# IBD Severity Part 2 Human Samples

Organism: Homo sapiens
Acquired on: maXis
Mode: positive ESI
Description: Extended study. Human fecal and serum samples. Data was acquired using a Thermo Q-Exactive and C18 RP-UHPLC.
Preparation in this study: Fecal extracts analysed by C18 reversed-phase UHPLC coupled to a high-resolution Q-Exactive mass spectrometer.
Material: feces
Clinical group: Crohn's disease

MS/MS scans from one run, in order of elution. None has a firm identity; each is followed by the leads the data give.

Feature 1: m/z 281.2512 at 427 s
- major [>20%]: 67.0538 [C5H7+] 69.0697 [C5H9+] 79.0539 [C6H7+] 81.0699 [C6H9+] 83.0856 [C6H11+] 91.0542 [C7H7+] 93.0698 [C7H9+] 95.0856 [C7H11+] 105.0695 [C8H9+] 107.0852 [C8H11+] 109.1002 [C8H13+] 119.0851 [C9H11+] 121.1020 [C9H13+] 133.1028
Call: Best ion formula, uncertain: C18H33O2+.

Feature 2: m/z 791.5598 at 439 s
- major [>20%]: 415.2511 433.2658 [C24H42KO4+] 451.2756 [C24H44KO5+] 452.2766 791.5482 [C48H80KO6+ precursor]
- minor [<20%]: 397.2422 416.2543 417.2666 429.3175 434.2685 435.2754 [C25H39O6+] 453.2782 585.3907 585.8976
Call: Best ion formula, uncertain: C48H80KO6+. This ion alone may not settle the call.

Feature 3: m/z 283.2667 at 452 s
- major [>20%]: 67.0538 [C5H7+] 69.0696 [C5H9+] 79.0541 [C6H7+] 81.0699 [C6H9+] 83.0855 [C6H11+] 91.0543 [C7H7+] 93.0693 [C7H9+] 95.0858 [C7H11+] 97.0642 [C6H9O+] 97.1010 [C7H13+] 107.0850 [C8H11+] 121.1013 [C9H13+] 135.1158 [C10H15+] 149.1325 [C11H17+]
Call: Best ion formula, uncertain: C18H35O2+. This scan alone may not settle the call.

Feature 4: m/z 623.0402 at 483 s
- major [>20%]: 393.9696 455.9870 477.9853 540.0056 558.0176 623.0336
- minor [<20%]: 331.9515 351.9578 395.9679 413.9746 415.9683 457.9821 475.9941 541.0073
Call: Likely inorganic or metal-containing ion. This scan alone may not settle the call.

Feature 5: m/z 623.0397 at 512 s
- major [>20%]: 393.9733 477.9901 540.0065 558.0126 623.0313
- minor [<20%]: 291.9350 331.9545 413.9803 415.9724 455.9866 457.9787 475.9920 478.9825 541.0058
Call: Likely inorganic or metal-containing ion. This scan alone may not settle the call.

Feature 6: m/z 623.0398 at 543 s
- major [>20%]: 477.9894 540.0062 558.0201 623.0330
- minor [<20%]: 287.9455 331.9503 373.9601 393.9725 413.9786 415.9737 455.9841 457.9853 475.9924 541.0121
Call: Likely inorganic or metal-containing ion. This scan alone may not settle the call.

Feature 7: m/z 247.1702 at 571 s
- major [>20%]: 107.0598 [C6H7N2+] 124.0873 [C6H10N3+]
- minor [<20%]: 76.9337 83.0605 [C4H7N2+] 125.0908 148.0898 177.8608
Call: Best ion formula, uncertain: C12H19N6+.

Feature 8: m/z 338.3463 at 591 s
- major [>20%]: 69.0703 [C5H9+] 71.0850 [C5H11+] 81.0699 [C6H9+] 83.0856 [C6H11+] 93.0705 [C7H9+] 95.0850 [C7H11+] 97.0645 [C6H9O+] 97.1015 [C7H13+] 100.0755 [C5H10NO+] 107.0849 [C8H11+] 109.1008 [C8H13+] 111.0803 [C7H11O+] 121.1004 [C9H13+] 135.1171 [C10H15+]
Call: Best ion formula, uncertain: C22H44NO+.

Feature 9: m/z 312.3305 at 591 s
- major [>20%]: 312.3271 [C20H42NO+ precursor]
- minor [<20%]: 67.0569 71.0882 74.0610 [C3H8NO+] 88.0770 [C4H10NO+] 93.0702 [C7H9+] 102.0922 [C5H12NO+] 107.0842 [C8H11+] 121.1069 125.0947 [C8H13O+] 130.1234 [C7H16NO+] 142.1213 [C8H16NO+] 144.1387 [C8H18NO+] 214.2177 [C13H28NO+ loss of C7H14]
Call: Best ion formula, uncertain: C20H42NO+. This scan alone may not settle the call.

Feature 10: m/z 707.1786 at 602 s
- major [>20%]: 707.1707 [C30H36NaO18+ precursor]
- minor [<20%]: 223.0629 224.0646 300.0658 301.0605 355.0731 356.0726 357.0688 358.0720 359.0275 359.0619 431.0860 [C10H23O18+] 432.0915 551.3308
Call: Best ion formula, uncertain: C30H36NaO18+.

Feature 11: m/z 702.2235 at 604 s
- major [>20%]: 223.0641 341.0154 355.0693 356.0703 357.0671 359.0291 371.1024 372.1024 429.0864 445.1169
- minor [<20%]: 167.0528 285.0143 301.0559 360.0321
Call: Likely siloxane background ion.

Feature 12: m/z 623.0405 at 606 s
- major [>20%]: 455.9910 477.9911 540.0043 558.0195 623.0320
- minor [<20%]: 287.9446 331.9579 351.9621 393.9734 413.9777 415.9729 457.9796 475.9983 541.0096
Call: Likely inorganic or metal-containing ion. This scan alone may not settle the call.

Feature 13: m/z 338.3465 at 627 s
- major [>20%]: 69.0697 [C5H9+] 81.0696 [C6H9+] 83.0856 [C6H11+] 86.0596 [C4H8NO+] 93.0697 [C7H9+] 95.0857 [C7H11+] 97.0644 [C6H9O+] 97.1015 [C7H13+] 100.0753 [C5H10NO+] 107.0862 [C8H11+] 109.1002 [C8H13+] 111.0803 [C7H11O+] 121.1010 [C9H13+] 135.1169 [C10H15+]
Call: Best ion formula, uncertain: C22H44NO+. This scan alone may not settle the call.

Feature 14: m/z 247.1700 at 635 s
- major [>20%]: 124.0869 [C6H10N3+]
- minor [<20%]: 66.0345 [C4H4N+] 74.9370 76.9338 83.0607 [C4H7N2+] 107.0586 [C6H7N2+] 125.0900 148.0866 [C8H10N3+ loss of C4H9N3] 165.1158
Call: Best ion formula, uncertain: C12H19N6+.

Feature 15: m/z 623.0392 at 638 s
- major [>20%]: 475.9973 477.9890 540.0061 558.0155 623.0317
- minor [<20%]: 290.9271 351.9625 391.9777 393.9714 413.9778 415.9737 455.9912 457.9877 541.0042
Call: Likely inorganic or metal-containing ion. This scan alone may not settle the call.

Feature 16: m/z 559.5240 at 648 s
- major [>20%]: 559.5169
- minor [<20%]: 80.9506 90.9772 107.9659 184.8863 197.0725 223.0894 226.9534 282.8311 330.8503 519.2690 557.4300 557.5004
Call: Ion formula C34H68N2NaO2+; adduct and structure open. This ion alone may not settle the call.

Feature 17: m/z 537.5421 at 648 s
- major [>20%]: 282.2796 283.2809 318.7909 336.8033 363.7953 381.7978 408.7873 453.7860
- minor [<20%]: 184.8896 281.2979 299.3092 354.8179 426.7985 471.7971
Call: Likely inorganic or metal-containing ion.

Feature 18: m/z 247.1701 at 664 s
- major [>20%]: 83.0596 [C4H7N2+] 124.0867 [C6H10N3+] 148.0881
- minor [<20%]: 66.0331 [C4H4N+] 107.0599 [C6H7N2+] 117.9570 125.0892 135.9689 149.0916 165.1109
Call: Best ion formula, uncertain: C12H19N6+.

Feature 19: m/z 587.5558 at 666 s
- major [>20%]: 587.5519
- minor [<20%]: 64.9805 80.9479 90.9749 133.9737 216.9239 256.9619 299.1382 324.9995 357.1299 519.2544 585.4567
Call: Likely inorganic or metal-containing ion. This scan alone may not settle the call.

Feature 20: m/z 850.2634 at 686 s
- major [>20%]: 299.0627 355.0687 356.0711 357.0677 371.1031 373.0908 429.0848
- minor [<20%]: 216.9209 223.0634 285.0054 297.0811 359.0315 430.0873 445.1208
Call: Likely siloxane background ion.

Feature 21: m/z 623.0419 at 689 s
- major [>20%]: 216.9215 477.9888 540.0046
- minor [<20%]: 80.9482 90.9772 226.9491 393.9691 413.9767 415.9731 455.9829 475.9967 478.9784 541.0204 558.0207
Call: Likely inorganic or metal-containing ion. This scan alone may not settle the call.

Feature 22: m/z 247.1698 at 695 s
- major [>20%]: 124.0869 [C6H10N3+]
- minor [<20%]: 83.0607 [C4H7N2+] 107.0597 [C6H7N2+] 125.0903 135.9723 148.0875 [C8H10N3+ loss of C4H9N3] 165.1142 [C8H13N4+ loss of C4H6N2]
Call: Best ion formula, uncertain: C12H19N6+.

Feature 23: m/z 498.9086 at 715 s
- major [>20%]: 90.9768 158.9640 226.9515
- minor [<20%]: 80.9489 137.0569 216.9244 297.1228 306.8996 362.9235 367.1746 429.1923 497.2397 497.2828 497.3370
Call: Likely inorganic or metal-containing ion.

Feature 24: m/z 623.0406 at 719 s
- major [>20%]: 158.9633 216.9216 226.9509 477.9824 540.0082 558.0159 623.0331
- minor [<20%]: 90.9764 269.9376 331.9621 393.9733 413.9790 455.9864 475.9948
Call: Likely inorganic or metal-containing ion. This scan alone may not settle the call.

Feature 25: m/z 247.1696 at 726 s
- major [>20%]: 124.0869 [C6H10N3+]
- minor [<20%]: 66.0338 [C4H4N+] 83.0605 [C4H7N2+] 107.0600 [C6H7N2+] 125.0863 148.0864 [C8H10N3+ loss of C4H9N3] 165.1128 [C8H13N4+ loss of C4H6N2]
Call: Best ion formula, uncertain: C12H19N6+.

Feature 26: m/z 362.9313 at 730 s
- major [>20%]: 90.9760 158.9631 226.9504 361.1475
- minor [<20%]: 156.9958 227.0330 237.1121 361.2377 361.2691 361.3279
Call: Likely inorganic or metal-containing ion.

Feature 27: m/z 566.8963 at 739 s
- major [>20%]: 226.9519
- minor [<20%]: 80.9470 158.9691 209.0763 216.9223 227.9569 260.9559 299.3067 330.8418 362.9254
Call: Likely inorganic or metal-containing ion.

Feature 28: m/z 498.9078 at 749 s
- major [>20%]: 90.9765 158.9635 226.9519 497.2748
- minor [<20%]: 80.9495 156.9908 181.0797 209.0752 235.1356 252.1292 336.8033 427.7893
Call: Likely inorganic or metal-containing ion.

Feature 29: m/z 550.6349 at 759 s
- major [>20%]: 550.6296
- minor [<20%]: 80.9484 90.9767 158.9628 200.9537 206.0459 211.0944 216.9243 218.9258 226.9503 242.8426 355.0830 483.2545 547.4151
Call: Likely inorganic or metal-containing ion.
